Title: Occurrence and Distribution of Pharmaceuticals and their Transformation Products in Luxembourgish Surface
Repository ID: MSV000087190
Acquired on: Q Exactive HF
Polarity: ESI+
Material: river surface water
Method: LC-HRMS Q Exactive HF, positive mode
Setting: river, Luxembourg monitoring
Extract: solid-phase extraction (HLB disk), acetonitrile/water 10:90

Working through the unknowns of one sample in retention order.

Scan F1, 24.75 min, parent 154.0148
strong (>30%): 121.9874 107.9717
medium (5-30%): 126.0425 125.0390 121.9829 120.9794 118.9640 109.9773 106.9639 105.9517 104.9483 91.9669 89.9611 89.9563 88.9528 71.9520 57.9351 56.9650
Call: Reads as inorganic or metal-containing ion. (p = 0.80)

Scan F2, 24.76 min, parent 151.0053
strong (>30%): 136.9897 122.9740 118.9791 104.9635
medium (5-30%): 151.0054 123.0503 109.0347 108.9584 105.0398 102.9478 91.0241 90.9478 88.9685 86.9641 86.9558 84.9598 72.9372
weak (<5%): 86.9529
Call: Probably not a sample metabolite as such: iron adduct ion, FeC3H11O3+. (p = 0.97)

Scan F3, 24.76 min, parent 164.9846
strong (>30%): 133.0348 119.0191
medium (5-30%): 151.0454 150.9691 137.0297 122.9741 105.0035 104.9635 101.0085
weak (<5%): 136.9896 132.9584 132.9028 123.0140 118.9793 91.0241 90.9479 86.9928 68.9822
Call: Reads as inorganic or metal-containing ion. This scan alone may not settle the call. (p = 0.78)

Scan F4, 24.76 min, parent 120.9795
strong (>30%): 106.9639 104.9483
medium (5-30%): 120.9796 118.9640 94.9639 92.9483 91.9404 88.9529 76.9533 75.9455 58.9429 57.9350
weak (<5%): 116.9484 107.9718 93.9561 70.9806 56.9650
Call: Reads as inorganic or metal-containing ion. (p = 0.80)

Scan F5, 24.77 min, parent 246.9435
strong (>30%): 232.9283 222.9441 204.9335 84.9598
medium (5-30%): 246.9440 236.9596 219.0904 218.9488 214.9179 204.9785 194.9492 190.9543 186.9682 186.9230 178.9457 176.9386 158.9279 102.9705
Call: Reads as inorganic or metal-containing ion. (p = 0.80)

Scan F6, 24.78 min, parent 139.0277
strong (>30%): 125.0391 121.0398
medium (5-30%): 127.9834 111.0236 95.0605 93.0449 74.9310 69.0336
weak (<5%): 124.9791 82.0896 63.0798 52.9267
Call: Not annotated.

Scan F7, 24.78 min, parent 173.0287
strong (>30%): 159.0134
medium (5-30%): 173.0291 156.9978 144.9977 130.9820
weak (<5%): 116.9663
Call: Mass differences fit C2H4 to 144.9977, C3H6 to 130.9820.

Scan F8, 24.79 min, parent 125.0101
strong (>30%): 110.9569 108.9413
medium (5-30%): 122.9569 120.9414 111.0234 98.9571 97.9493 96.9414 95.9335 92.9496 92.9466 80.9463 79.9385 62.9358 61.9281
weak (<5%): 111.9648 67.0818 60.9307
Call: Reads as inorganic or metal-containing ion. (p = 0.80)

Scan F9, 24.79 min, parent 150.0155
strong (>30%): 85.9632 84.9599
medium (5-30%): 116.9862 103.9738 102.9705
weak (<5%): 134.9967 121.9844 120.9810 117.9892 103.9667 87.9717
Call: Reads as inorganic or metal-containing ion. (p = 0.80)

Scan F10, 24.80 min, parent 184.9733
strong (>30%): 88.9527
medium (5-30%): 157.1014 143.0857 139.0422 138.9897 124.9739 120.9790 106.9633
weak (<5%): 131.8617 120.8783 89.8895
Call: Reads as inorganic or metal-containing ion. (p = 0.80)

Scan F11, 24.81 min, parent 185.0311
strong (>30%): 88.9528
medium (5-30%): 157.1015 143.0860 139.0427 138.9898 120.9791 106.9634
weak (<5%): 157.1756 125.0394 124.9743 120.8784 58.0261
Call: Reads as inorganic or metal-containing ion. (p = 0.80)

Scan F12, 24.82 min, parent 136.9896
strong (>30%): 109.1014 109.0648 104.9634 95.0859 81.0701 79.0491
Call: Probably not a sample metabolite as such: iron adduct ion, FeC2H9O3+. This scan alone may not settle the call. (p = 0.95)

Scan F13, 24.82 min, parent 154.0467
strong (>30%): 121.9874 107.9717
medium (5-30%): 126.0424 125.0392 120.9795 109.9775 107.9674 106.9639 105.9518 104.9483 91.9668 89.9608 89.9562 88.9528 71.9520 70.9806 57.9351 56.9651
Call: Reads as inorganic or metal-containing ion. (p = 0.80)

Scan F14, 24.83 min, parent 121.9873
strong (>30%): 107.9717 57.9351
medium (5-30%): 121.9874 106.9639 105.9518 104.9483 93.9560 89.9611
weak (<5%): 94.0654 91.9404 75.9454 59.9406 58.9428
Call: Reads as inorganic or metal-containing ion. (p = 0.80)

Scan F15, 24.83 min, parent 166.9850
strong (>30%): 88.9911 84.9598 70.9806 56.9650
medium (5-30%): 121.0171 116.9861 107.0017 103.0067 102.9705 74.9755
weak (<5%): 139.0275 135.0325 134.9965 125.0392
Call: Reads as inorganic or metal-containing ion. (p = 0.80)

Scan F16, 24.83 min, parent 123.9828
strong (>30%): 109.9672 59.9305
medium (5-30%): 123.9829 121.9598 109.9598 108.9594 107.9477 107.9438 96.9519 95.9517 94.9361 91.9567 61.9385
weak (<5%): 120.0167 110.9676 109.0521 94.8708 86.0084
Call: Reads as inorganic or metal-containing ion. (p = 0.80)

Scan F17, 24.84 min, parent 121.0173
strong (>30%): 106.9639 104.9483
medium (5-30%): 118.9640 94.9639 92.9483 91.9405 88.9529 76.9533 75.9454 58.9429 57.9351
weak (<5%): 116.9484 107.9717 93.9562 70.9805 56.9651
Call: Reads as inorganic or metal-containing ion. (p = 0.80)

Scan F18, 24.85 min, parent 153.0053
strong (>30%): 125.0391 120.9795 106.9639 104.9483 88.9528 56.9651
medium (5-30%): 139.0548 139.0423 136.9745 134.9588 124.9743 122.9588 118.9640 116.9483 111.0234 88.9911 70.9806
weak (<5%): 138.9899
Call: Reads as inorganic or metal-containing ion. (p = 0.80)

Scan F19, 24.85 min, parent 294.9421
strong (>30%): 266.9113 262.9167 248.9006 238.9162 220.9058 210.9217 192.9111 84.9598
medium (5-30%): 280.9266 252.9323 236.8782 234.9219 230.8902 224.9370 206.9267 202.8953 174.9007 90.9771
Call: Reads as inorganic or metal-containing ion. (p = 0.80)

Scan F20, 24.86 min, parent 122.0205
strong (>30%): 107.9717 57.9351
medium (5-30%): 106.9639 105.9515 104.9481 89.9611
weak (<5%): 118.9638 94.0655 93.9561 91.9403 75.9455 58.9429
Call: Reads as inorganic or metal-containing ion. (p = 0.80)

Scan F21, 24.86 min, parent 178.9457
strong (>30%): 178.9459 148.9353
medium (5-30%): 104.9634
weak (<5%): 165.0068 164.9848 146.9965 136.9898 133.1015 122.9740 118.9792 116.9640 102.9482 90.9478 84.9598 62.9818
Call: Reads as inorganic or metal-containing ion. (p = 0.80)

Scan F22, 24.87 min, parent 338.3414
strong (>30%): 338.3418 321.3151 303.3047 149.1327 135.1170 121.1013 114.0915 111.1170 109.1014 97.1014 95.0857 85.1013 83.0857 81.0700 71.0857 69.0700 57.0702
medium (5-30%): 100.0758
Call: Mass differences fit NH3 to 321.3151, H2O + NH3 to 303.3047. Ion C22H44NO+, likely [M+H]+ of C22H43NO; structure open. (p = 0.95)

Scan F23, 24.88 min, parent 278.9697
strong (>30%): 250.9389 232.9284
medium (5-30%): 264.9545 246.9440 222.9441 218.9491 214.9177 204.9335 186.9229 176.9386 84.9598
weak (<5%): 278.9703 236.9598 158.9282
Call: Reads as inorganic or metal-containing ion. (p = 0.80)

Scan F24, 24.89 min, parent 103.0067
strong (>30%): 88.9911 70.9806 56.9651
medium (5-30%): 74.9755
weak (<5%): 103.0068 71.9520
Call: Probably not a sample metabolite as such: calcium adduct ion, CaC2H7O2+. (p = 0.87)

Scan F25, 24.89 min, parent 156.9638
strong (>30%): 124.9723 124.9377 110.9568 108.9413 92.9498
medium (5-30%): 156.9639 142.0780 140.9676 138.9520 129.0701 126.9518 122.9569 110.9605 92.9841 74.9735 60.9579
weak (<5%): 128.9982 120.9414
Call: Reads as inorganic or metal-containing ion. (p = 0.80)
